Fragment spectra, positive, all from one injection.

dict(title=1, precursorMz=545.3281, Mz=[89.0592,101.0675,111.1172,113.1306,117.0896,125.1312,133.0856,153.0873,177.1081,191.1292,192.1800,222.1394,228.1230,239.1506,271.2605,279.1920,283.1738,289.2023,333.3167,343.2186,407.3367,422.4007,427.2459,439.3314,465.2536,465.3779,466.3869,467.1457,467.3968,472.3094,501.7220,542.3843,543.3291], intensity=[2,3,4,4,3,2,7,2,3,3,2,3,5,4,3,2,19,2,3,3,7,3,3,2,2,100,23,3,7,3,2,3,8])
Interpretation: Tentative composition C25H53O10S+. This scan alone may not settle the call. Confidence 0.67. tR 6.3 min.
Possible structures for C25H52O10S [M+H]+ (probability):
- 39% CCCCCCCCCCCCCOCCOCCOCCOCCOCCOCCOS(=O)(=O)O
- 61% none of these
Peaks:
- 111.1172: C8H15+
- 133.0856: C6H13O3+
- 239.1506: C10H23O6+
- 407.3367: C22H47O6+
- 465.3779: C25H53O7+

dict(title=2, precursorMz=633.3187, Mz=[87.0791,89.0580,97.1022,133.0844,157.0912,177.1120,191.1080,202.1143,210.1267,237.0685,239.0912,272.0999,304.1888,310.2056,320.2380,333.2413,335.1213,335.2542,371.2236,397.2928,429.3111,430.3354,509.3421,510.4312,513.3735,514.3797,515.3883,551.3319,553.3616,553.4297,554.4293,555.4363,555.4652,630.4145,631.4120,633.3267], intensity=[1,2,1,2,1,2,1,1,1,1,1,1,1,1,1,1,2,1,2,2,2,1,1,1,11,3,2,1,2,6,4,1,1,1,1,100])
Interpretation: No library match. No formula scored well. Low-mass fragments fit 97.1022 C7H13+, 89.0580 C4H9O2+. tR 6.3 min.

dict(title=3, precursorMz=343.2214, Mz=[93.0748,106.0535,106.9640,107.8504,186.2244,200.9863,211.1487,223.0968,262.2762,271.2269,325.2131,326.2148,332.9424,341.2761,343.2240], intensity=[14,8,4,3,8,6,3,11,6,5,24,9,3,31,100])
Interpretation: Tentative composition C20H32NaO3+. This scan alone may not settle the call. tR 6.3 min.

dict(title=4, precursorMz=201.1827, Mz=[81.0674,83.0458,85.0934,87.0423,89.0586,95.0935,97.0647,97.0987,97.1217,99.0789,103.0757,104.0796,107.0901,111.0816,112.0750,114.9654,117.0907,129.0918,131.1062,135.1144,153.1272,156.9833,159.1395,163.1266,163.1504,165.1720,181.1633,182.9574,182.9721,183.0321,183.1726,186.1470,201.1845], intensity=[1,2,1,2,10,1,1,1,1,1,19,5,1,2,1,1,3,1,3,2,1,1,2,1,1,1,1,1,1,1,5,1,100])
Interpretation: Tentative composition C12H25O2+. Confidence 0.83. tR 6.3 min.
Possible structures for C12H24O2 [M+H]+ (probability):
- 26% Dodecanoic acid, CCCCCCCCCCCC(=O)O
- 14% Decyl acetate, CCCCCCCCCCOC(C)=O
- 7% Methyl undecanoate, CCCCCCCCCCC(=O)OC
- 53% none of these
Peaks:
- 87.0423: C4H7O2+
- 97.0647: C6H9O+
- 99.0789: C6H11O+
- 103.0757: C5H11O2+
- 117.0907: C6H13O2+
- 129.0918: C7H13O2+
- 131.1062: C7H15O2+
- 153.1272: C10H17O+
- 159.1395: C9H19O2+
- 183.1726: C12H23O+
- 201.1845: precursor

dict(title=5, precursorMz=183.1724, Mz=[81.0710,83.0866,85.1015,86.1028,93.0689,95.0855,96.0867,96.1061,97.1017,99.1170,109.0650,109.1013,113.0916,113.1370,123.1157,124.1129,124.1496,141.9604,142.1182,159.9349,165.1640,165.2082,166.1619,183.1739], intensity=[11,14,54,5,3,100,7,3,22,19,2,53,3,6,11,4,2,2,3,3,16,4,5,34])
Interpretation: Tentatively Dodecanoic acid, CCCCCCCCCCCC(=O)O or a related isomer (C12H24O2, [M+H-H2O]+). Confidence 0.52. tR 6.3 min.
Possible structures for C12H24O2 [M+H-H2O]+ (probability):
- 52% Dodecanoic acid, CCCCCCCCCCCC(=O)O
- 48% none of these
Peaks:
- 81.0710: C6H9+
- 83.0866: C6H11+
- 85.1015: C6H13+
- 95.0855: C7H11+
- 97.1017: C7H13+
- 99.1170: C7H15+
- 109.1013: C8H13+
- 123.1157: C9H15+
- 165.1640: C12H21+
- 183.1739: precursor

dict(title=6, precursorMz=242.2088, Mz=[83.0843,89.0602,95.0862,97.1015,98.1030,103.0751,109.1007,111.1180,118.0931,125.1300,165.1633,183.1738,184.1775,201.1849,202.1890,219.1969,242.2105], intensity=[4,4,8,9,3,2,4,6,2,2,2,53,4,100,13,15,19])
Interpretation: Tentative composition C14H28NO2+. Confidence 0.87. tR 6.3 min.
Peaks:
- 83.0843: C6H11+
- 95.0862: C7H11+
- 97.1015: C7H13+
- 111.1180: C8H15+
- 183.1738: C12H23O+
- 201.1849: C12H25O2+
- 242.2105: precursor

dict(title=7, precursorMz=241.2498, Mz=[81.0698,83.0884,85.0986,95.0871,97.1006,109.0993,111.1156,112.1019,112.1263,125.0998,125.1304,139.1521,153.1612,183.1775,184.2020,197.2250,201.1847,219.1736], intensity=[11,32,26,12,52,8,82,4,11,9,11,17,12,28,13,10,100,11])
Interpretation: Tentative composition C16H33O+. This scan alone may not settle the call. Much of the strong signal is not assigned to this ion. tR 6.4 min.

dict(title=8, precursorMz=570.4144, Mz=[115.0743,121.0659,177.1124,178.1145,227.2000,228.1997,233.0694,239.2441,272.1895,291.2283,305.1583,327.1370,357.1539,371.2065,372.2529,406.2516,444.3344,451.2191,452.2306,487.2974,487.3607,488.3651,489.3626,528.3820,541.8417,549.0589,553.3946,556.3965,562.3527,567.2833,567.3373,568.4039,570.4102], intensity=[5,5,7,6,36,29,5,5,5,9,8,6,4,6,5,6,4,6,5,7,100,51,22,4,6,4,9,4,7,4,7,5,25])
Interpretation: Tentatively CCCCCCCCCCCC(=O)OCCOCCOCCOCCOCCOCCOCCOCCO or a related isomer (C28H56O10, [M+NH4]+). This scan alone may not settle the call. Confidence 0.60. tR 6.4 min.
Possible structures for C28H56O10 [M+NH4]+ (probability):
- 60% CCCCCCCCCCCC(=O)OCCOCCOCCOCCOCCOCCOCCOCCO
- 40% none of these
Peaks:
- 115.0743: C6H11O2+
- 121.0659: C8H9O+
- 177.1124: C8H17O4+
- 227.2000: C14H27O2+
- 291.2283: C19H31O2+
- 305.1583: C14H25O7+
- 487.3607: C27H51O7+
- 553.3946: C28H57O10+

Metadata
Organism or sample type: Homo sapiens
Instrument: maXis
Preparation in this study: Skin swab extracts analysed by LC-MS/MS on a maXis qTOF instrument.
Run details: material: skin swab extract
Title: skin swabs
